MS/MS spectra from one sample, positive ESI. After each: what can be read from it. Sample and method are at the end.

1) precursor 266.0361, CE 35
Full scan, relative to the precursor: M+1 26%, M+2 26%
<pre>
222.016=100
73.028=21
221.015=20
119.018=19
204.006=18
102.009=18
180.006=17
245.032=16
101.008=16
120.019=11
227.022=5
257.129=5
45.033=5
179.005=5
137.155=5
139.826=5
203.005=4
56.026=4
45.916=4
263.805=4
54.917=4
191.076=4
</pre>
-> By mass alone: 73.028 C3H5O2+, 45.033 C2H5O+. Eluted at 569 s.

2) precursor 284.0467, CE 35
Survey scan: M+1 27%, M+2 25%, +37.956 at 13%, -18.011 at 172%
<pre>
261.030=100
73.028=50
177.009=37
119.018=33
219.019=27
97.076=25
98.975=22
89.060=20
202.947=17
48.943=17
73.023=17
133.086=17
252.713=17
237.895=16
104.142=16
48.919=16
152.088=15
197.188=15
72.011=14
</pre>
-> By mass alone: 73.028 C3H5O2+. Eluted at 571 s.

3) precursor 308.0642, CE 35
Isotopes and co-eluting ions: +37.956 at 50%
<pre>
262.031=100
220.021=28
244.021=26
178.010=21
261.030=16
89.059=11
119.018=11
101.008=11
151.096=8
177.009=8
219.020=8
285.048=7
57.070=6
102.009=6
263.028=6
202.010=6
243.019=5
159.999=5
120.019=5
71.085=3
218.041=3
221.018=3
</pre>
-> By mass alone: 151.096 C6H15O4+, 89.059 C4H9O2+, 57.070 C4H9+. Eluted at 572 s.

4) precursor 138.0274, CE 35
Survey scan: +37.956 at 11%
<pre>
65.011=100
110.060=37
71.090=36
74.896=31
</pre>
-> Tentative composition C3H5N3NaO2+. Eluted at 572 s.

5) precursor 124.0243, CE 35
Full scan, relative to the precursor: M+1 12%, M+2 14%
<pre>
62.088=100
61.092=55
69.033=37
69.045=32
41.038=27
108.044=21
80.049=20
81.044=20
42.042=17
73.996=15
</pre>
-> By mass alone: 69.045 C3H5N2+. Eluted at 573 s.

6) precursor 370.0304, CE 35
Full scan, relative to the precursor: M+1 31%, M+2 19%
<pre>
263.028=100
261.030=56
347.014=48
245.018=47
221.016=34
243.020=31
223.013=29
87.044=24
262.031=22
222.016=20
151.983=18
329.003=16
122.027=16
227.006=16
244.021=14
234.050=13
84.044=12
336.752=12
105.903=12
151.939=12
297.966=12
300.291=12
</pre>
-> By mass alone: 87.044 C4H7O2+, 84.044 C4H6NO+. Eluted at 575 s.

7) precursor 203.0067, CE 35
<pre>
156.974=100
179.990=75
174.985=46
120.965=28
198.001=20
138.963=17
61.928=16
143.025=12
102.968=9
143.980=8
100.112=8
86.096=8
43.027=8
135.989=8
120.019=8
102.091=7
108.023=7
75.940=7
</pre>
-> Likely inorganic or metal-containing ion. (p = 0.80). Eluted at 575 s.

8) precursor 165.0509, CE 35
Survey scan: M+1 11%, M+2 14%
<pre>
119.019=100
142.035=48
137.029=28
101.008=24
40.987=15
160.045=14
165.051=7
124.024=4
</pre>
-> Probably not a sample metabolite as such: magnesium adduct ion, MgC6H9N2O2+. (p = 0.76). Eluted at 576 s.

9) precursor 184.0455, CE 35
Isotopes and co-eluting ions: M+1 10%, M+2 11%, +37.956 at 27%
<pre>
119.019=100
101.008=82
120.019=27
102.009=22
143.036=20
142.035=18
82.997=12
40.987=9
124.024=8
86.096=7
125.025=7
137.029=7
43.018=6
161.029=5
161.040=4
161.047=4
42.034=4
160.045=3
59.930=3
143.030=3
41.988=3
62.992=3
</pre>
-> Mass differences fit C2H2O to 142.035. Eluted at 576 s.

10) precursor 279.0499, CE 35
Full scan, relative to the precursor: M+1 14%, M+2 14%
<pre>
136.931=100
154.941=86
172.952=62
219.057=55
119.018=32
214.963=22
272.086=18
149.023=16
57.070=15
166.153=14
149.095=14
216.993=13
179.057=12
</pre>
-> By mass alone: 57.070 C4H9+. Eluted at 577 s.

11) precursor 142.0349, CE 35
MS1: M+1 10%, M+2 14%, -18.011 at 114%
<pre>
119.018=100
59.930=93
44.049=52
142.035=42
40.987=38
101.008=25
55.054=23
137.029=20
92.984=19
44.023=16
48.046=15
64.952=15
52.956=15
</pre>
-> Probably not a sample metabolite as such: magnesium adduct ion, MgC4H8NO3+. (p = 0.55). Eluted at 578 s.

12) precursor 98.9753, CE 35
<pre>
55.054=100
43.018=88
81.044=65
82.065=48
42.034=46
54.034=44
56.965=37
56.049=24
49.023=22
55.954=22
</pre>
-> Mass differences fit C2H2O to 56.965. Eluted at 579 s.

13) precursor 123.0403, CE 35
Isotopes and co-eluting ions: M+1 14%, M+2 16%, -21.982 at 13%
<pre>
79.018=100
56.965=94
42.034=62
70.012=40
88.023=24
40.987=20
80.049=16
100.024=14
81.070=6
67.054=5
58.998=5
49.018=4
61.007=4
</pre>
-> Unassigned. Eluted at 581 s.

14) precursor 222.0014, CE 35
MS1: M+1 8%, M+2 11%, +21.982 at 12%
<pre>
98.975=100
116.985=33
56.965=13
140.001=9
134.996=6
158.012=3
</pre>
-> Likely inorganic or metal-containing ion. (p = 0.80). Eluted at 583 s.

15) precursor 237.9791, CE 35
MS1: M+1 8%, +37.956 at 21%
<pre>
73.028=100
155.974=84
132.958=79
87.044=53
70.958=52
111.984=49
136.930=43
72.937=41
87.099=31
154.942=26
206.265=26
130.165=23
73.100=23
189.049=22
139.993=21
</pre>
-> No confident match or formula. Eluted at 590 s.

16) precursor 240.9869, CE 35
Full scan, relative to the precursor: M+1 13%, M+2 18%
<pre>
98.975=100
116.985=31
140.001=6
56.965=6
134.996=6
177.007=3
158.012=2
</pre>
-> Likely inorganic or metal-containing ion. (p = 0.80). Eluted at 592 s.

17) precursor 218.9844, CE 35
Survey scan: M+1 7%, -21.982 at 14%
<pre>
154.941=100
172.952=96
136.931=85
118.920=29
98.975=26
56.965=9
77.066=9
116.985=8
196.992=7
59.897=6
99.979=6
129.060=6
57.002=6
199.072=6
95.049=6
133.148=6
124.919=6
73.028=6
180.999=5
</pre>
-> Likely inorganic or metal-containing ion. (p = 0.80). Eluted at 599 s.

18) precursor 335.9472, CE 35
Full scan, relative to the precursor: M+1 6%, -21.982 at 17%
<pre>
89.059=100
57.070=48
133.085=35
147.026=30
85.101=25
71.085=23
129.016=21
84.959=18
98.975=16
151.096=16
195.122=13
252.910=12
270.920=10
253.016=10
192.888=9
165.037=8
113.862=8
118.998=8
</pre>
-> By mass alone: 133.085 C6H13O3+, 89.059 C4H9O2+, 85.101 C6H13+, 71.085 C5H11+, 57.070 C4H9+. Eluted at 600 s.

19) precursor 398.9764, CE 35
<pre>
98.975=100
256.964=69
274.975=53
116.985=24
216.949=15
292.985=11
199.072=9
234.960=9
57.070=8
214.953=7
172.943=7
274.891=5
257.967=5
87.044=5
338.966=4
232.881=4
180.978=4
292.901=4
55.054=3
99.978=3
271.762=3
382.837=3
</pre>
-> Likely inorganic or metal-containing ion. (p = 0.80). Eluted at 601 s.

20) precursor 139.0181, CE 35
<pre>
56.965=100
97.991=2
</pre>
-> Likely inorganic or metal-containing ion. This scan alone may not settle the call. (p = 0.78). Eluted at 604 s.

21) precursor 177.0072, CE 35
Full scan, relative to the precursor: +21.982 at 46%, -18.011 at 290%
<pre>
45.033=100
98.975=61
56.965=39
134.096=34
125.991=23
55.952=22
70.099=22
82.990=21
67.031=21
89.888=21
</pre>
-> Likely inorganic or metal-containing ion. This scan alone may not settle the call. (p = 0.78). Eluted at 606 s.

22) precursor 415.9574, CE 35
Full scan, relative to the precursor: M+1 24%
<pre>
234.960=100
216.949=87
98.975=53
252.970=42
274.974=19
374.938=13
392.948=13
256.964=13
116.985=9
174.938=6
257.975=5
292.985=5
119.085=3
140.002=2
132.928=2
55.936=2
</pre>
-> Likely inorganic or metal-containing ion. (p = 0.65). Eluted at 607 s.

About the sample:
Source: Homo sapiens
MS platform: Thermo Orbitrap Fusion Lumos Tribrid
Study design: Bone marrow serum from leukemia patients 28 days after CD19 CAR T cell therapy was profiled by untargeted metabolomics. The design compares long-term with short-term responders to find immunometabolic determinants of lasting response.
Method: HILIC positive
Treatment: CD19 CAR T cell therapy
Clinical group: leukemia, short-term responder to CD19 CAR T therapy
Time: day 28 after CAR T infusion
Material: bone marrow serum
Data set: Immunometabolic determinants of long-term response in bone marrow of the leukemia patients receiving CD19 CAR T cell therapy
